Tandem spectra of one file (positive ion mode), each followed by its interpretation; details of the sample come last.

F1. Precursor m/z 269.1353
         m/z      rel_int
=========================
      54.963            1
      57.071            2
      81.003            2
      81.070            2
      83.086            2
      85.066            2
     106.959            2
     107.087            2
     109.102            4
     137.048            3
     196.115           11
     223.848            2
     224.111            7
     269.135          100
The ion is C12H22NaO5+. Another ion of the same compound would help confirm this. Elutes at 3.6 min.

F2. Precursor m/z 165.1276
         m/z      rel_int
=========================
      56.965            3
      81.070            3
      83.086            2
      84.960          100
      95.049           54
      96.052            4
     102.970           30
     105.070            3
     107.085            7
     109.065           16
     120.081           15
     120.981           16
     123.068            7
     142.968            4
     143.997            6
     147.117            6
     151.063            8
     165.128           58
Neutral losses: C4H8 to 109.065. Low-mass fragments fit 147.117 C11H15+, 120.081 C8H10N+, 107.085 C8H11+. Often a marker: 120.081 (phenylalanine immonium); isomers are possible. Elutes at 3.6 min.

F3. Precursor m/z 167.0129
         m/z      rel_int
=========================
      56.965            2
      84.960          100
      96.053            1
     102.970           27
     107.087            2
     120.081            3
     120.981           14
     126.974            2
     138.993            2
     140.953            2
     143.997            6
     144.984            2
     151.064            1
Likely inorganic or metal-containing ion. Elutes at 3.6 min.

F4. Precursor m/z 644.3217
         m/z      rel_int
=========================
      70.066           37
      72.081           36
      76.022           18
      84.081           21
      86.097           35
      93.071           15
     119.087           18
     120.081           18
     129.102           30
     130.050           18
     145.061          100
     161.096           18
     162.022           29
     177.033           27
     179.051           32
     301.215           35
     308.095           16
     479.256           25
Likely formula C30H49N3O10S ([M+H]+, ion C30H50N3O10S+). Likely class: Carboxylic acids and derivatives. This scan alone may not settle the call. Elutes at 3.6 min.
Annotated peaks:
  70.066 C4H8N+
  72.081 C4H10N+
  76.022 C2H6NS+
  84.081 C5H10N+
  86.097 C5H12N+
  93.071 C7H9+
  120.081 C8H10N+
  129.102 C6H13N2O+
  130.050 C5H8NO3+
  145.061 C5H9N2O3+
  161.096 C11H13O+
  162.022 C5H8NO3S+
  179.051 C8H9N3S+•
  301.215 C20H29O2+
  308.095 C15H18NO4S+
Candidates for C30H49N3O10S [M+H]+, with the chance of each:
  CCCCCC=CCC(O)C(C=CC(O)CC=CCCCC(=O)O)SCC(NC(=O)CCC(N)C(=O)O)C(=O)NCC(=O)O: 0.31
  hepoxilin A3-C (14R), CCCCCC(O)C(C=CC(O)CC=CCC=CCCCC(=O)O)SCC(NC(=O)CCC(N)C(=O)O)C(=O)NCC(=O)O: 0.03
  S-(Prostaglanding A1)-glutathione, CCCCCC(O)C=CC1C(SCC(NC(=O)CCC(N)C(=O)O)C(=O)NCC(=O)O)CC(=O)C1CCCCCCC(=O)O: 0.03
  11,12-dihydro-(12R)-hydroxyleukotriene C4, CCCCCC=CCC(O)CC=CC=CC(SCC(NC(=O)CCC(N)C(=O)O)C(=O)NCC(=O)O)C(O)CCCC(=O)O: 0.03
  not listed: 0.60

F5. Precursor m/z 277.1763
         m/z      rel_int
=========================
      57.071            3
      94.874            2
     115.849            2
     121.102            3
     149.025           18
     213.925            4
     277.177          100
Low-mass fragments fit 121.102 C9H13+, 57.071 C4H9+. Elutes at 3.6 min.

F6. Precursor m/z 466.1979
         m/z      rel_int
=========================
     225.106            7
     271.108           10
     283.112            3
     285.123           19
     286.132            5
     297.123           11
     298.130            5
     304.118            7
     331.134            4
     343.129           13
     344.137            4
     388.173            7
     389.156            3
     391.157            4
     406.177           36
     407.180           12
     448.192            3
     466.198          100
Likely formula C25H27N3O6 ([M+H]+, ion C25H28N3O6+). Elutes at 3.6 min.
Annotated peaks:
  271.108 C15H15N2O3+
  283.112 C21H15O+
  285.123 C16H17N2O3+
  297.123 C17H17N2O3+
  298.130 C14H20NO6+
  304.118 C16H18NO5+
  331.134 C22H19O3+
  343.129 C18H19N2O5+
  344.137 C18H20N2O5+•
  388.173 C21H26NO6+ (C4H2N2 lost)
  406.177 C23H24N3O4+ (C2H4O2 lost)
  466.198 C25H28N3O6+ (precursor)
Candidates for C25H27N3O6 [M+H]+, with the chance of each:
  C=CC1=C(C)C(=Cc2[nH]c(C=C3NC(=O)C(C)=C3CCC(=O)O)c(CCC(=O)O)c2C)NC1=O: 0.30
  Uroerythrin, C=CC1=C(C)C(=O)N=C1C=c1[nH]c(=Cc2[nH]c(O)c(C)c2CCC(=O)O)c(CCC(=O)O)c1C: 0.30
  not listed: 0.40

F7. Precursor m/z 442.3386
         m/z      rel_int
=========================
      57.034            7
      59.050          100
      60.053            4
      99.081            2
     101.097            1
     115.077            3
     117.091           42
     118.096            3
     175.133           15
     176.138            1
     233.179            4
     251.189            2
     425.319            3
[M+NH4]+ of C21H44O8, probably PPG (7), CC(O)COC(C)COC(C)COC(C)COC(C)COC(C)COC(C)CO. Likely class: Organooxygen compounds. Elutes at 3.6 min.
Annotated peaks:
  57.034 C3H5O+
  59.050 C3H7O+
  117.091 C6H13O2+
  175.133 C9H19O3+
Candidates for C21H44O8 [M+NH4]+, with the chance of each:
  PPG (7), CC(O)COC(C)COC(C)COC(C)COC(C)COC(C)COC(C)CO: 0.86
  CC(O)COCC(C)OCC(C)OCC(C)OCC(C)OCC(C)OCC(C)O: 0.03
  not listed: 0.11

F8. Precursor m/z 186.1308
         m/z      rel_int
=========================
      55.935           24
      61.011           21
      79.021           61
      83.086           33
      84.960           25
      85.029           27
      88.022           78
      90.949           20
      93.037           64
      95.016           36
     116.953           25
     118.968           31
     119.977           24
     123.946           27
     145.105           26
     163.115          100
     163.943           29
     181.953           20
Best ion formula, uncertain: C10H20NS+. Some main peaks are unassigned, so the spectrum may be mixed. Elutes at 3.6 min.

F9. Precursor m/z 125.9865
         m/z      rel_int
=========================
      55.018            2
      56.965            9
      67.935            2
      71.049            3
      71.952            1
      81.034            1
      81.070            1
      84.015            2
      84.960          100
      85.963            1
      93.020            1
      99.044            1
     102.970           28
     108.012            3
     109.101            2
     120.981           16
Probably not a sample metabolite as such: calcium adduct ion, CaC3H4NO2+. Elutes at 3.6 min.

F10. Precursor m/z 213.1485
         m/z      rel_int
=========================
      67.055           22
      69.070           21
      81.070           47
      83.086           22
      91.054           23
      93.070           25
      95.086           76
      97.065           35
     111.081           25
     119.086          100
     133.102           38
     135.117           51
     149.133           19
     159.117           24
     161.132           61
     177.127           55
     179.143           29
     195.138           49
Likely formula C12H20O3 ([M+H]+, ion C12H21O3+). Elutes at 3.6 min.
Annotated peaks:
  67.055 C5H7+
  69.070 C5H9+
  81.070 C6H9+
  83.086 C6H11+
  91.054 C7H7+
  93.070 C7H9+
  95.086 C7H11+
  97.065 C6H9O+
  111.081 C7H11O+
  119.086 C9H11+ (C3H10O3 lost)
  133.102 C10H13+ (C2H8O3 lost)
  135.117 C10H15+ (C2H6O3 lost)
  149.133 C11H17+ (CH2O2 + H2O lost)
  159.117 C12H15+ (3 H2O lost)
  177.127 C12H17O+ (2 H2O lost)
  195.138 C12H19O2+ (H2O lost)

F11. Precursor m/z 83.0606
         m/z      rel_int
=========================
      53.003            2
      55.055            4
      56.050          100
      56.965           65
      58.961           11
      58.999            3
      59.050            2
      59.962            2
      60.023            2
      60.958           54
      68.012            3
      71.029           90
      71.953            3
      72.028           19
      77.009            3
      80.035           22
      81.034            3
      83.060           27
Best ion formula, uncertain: C4H7N2+. This spectrum alone may not be enough to confirm it. Some main peaks are unassigned, so the spectrum may be mixed. Elutes at 3.7 min.

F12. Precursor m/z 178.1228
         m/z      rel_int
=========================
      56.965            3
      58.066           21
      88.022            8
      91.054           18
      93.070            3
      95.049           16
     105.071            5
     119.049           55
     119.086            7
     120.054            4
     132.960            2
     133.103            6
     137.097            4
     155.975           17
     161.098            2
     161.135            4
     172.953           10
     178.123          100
Likely formula C11H16NO ([M]+, ion C11H16NO+). Elutes at 3.7 min.
Annotated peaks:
  58.066 C3H8N+
  91.054 C7H7+ (C4H9NO lost)
  93.070 C7H9+ (C4H7NO lost)
  95.049 C6H7O+ (C5H9N lost)
  105.071 C8H9+ (C3H7NO lost)
  119.049 C8H7O+ (C3H9N lost)
  119.086 C9H11+ (C2H5NO lost)
  137.097 C9H13O+ (C2H3N lost)
  178.123 C11H16NO+ (precursor)
Candidates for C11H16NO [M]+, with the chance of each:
  (2-formylphenyl)methyl-trimethylazanium, C[N+](C)(C)Cc1ccccc1C=O: 0.17
  trimethyl(phenacyl)azanium, C[N+](C)(C)CC(=O)c1ccccc1: 0.14
  (3-formylphenyl)methyl-trimethylazanium, C[N+](C)(C)Cc1cccc(C=O)c1: 0.12
  (4-formylphenyl)methyl-trimethylazanium, C[N+](C)(C)Cc1ccc(C=O)cc1: 0.10
  not listed: 0.47

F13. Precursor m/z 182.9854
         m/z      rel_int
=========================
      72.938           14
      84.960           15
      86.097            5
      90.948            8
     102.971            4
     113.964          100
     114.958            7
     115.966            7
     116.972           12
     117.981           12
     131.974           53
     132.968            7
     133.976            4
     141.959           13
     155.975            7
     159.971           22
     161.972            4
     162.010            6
Likely inorganic or metal-containing ion. Elutes at 3.7 min.

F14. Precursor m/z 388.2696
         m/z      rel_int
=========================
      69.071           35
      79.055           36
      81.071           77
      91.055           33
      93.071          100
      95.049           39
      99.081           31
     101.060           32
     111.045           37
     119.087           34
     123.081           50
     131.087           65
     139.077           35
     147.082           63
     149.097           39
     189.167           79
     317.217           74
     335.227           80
Likely formula C20H34O6 ([M+NH4]+, ion C20H38NO6+). Elutes at 3.7 min.
Annotated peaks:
  69.071 C5H9+
  79.055 C6H7+
  81.071 C6H9+
  91.055 C7H7+
  93.071 C7H9+
  95.049 C6H7O+
  99.081 C6H11O+
  101.060 C5H9O2+
  111.045 C6H7O2+
  119.087 C9H11+
  123.081 C8H11O+
  149.097 C10H13O+

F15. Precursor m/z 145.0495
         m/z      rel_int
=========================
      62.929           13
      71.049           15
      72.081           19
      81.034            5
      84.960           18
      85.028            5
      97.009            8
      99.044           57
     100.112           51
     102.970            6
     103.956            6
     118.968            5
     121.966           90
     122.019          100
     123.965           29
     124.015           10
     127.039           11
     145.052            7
The ion is C6H9O4+. Some main peaks are unassigned, so the spectrum may be mixed. Elutes at 3.7 min.

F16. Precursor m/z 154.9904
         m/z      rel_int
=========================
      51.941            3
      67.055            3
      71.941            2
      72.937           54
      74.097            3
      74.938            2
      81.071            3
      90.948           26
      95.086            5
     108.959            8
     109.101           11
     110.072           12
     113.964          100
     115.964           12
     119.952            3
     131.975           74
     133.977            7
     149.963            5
Likely inorganic or metal-containing ion. Elutes at 3.7 min.

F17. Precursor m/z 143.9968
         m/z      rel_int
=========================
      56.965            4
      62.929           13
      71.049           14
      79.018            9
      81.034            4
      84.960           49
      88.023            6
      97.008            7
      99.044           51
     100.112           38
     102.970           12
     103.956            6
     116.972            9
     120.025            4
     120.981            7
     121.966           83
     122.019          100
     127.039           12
Likely inorganic or metal-containing ion. This scan alone may not settle the call. Elutes at 3.7 min.

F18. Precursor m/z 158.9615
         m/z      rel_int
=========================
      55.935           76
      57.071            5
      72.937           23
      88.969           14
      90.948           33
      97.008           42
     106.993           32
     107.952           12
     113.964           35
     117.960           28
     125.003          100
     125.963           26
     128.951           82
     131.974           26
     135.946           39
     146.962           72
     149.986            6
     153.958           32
Likely inorganic or metal-containing ion. Elutes at 3.7 min.

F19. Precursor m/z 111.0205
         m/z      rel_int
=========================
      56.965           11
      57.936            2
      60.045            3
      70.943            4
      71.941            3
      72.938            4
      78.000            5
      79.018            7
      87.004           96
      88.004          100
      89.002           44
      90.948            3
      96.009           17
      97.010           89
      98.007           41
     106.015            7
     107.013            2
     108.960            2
Low-mass fragments fit 96.009 C4H2NO2+. Elutes at 3.8 min.

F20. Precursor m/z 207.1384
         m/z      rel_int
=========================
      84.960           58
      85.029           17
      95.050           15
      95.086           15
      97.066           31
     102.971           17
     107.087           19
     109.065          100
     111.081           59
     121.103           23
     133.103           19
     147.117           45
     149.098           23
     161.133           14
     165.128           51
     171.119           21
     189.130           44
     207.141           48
Likely formula C13H18O2 ([M+H]+, ion C13H19O2+). Elutes at 3.8 min.
Annotated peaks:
  85.029 C4H5O2+
  95.050 C6H7O+
  95.086 C7H11+
  97.066 C6H9O+
  107.087 C8H11+
  109.065 C7H9O+ (C6H10O lost)
  111.081 C7H11O+ (C6H8O lost)
  147.117 C11H15+ (C2H4O2 lost)
  161.133 C12H17+ (CH2O2 lost)
  165.128 C11H17O+ (C2H2O lost)

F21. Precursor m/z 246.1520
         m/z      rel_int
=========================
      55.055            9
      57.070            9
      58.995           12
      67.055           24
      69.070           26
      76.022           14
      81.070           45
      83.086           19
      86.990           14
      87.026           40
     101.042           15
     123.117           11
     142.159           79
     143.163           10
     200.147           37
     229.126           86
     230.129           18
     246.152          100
[M+H]+ of C12H23NO2S, probably 2-octyl-1,3-thiazolidine-4-carboxylic acid, CCCCCCCCC1NC(C(=O)O)CS1. Elutes at 3.8 min.
Annotated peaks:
  55.055 C4H7+
  57.070 C4H9+
  58.995 C2H3S+
  67.055 C5H7+
  69.070 C5H9+
  76.022 C2H6NS+
  81.070 C6H9+
  83.086 C6H11+
  86.990 C3H3OS+
  87.026 C4H7S+
  101.042 C5H9S+
  123.117 C9H15+
  142.159 C9H20N+
  200.147 C11H22NS+ (CH2O2 lost)
  229.126 C12H21O2S+ (NH3 lost)
  246.152 C12H24NO2S+ (precursor)
Candidates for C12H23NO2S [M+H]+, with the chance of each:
  2-octyl-1,3-thiazolidine-4-carboxylic acid, CCCCCCCCC1NC(C(=O)O)CS1: 0.70
  not listed: 0.30

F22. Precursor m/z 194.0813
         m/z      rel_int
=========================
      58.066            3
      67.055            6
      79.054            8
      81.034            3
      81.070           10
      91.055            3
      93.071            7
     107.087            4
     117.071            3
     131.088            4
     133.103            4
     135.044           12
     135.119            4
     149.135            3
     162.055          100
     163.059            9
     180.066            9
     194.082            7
Likely formula C10H11NO3 ([M+H]+, ion C10H12NO3+). Elutes at 3.9 min.
Annotated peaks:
  67.055 C5H7+
  79.054 C6H7+
  81.070 C6H9+
  93.071 C7H9+
  135.044 C8H7O2+ (C2H5NO lost)
  162.055 C9H8NO2+ (CH4O lost)
  180.066 C9H10NO3+ (CH2 lost)
  194.082 C10H12NO3+ (precursor)

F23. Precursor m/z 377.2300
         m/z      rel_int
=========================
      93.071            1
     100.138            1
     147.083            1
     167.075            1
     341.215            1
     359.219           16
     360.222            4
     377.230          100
Likely formula C20H34O5 ([M+Na]+, ion C20H34NaO5+). This scan alone may not settle the call. Elutes at 3.9 min.
Annotated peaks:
  359.219 C20H32NaO4+ (H2O lost)
  377.230 C20H34NaO5+ (precursor)
Candidates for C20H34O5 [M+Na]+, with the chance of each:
  dinoprost, CCCCCC(O)C=CC1C(O)CC(O)C1CC=CCCCC(=O)O: 0.35
  alprostadil, CCCCCC(O)C=CC1C(O)CC(=O)C1CCCCCCC(=O)O: 0.14
  6-beta-Prostaglandin I1, CCCCCC(O)C=CC1C(O)CC2OC(CCCCC(=O)O)CC21: 0.10
  PGD1, CCCCCC(O)C=CC1C(=O)CC(O)C1CCCCCCC(=O)O: 0.06
  not listed: 0.35

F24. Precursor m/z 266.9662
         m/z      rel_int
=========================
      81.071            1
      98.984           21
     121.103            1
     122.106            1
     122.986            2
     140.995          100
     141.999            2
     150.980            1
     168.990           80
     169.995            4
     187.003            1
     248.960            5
[M+H]+ of C3H8O10P2, probably 2,3-Bisphosphoglyceric acid, O=C(O)C(COP(=O)(O)O)OP(=O)(O)O. Elutes at 3.9 min.
Annotated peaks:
  98.984 H4O4P+
  140.995 C2H6O5P+
  168.990 C3H6O6P+ (H3PO4 lost)
Candidates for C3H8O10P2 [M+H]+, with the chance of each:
  2,3-Bisphosphoglyceric acid, O=C(O)C(COP(=O)(O)O)OP(=O)(O)O: 0.77
  1,3-Bisphosphoglyceric acid, O=C(OP(=O)(O)O)C(O)COP(=O)(O)O: 0.09
  (1,2-dihydroxy-3-oxo-3-phosphonooxypropyl)phosphonic acid, O=C(OP(=O)(O)O)C(O)C(O)P(=O)(O)O: 0.03
  not listed: 0.11

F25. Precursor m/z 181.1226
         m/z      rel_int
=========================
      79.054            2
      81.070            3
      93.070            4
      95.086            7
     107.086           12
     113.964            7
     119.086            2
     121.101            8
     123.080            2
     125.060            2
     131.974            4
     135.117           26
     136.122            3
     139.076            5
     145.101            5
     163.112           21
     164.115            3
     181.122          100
[M+H]+ of C11H16O2, probably Dihydroactinidiolide, CC1(C)CCCC2(C)OC(=O)C=C12. Elutes at 3.9 min.
Annotated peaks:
  79.054 C6H7+
  81.070 C6H9+
  93.070 C7H9+ (C4H8O2 lost)
  95.086 C7H11+ (C4H6O2 lost)
  107.086 C8H11+ (C3H6O2 lost)
  119.086 C9H11+ (C2H6O2 lost)
  121.101 C9H13+ (C2H4O2 lost)
  123.080 C8H11O+ (C3H6O lost)
  125.060 C7H9O2+ (C4H8 lost)
  135.117 C10H15+ (CH2O2 lost)
  139.076 C8H11O2+ (C3H6 lost)
  145.101 C11H13+ (2 H2O lost)
  163.112 C11H15O+ (H2O lost)
  181.122 C11H17O2+ (precursor)
Candidates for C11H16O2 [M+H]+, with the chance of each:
  Dihydroactinidiolide, CC1(C)CCCC2(C)OC(=O)C=C12: 0.82
  not listed: 0.18

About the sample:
Source: Mus musculus
Mass spectrometer: Q-Exactive
Preparation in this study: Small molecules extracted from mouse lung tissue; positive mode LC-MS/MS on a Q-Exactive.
Setting: On counter
Genotype: LDLR knockout
Latitude and longitude as deposited: 32.84 N, 117.26 W
Material: lung tissue
Treatment: air control
Time: 6 weeks
Method: positive mode LC-MS/MS, Q-Exactive
Medium: high-fat diet
Data set: Mouse Lung Tissue Extract
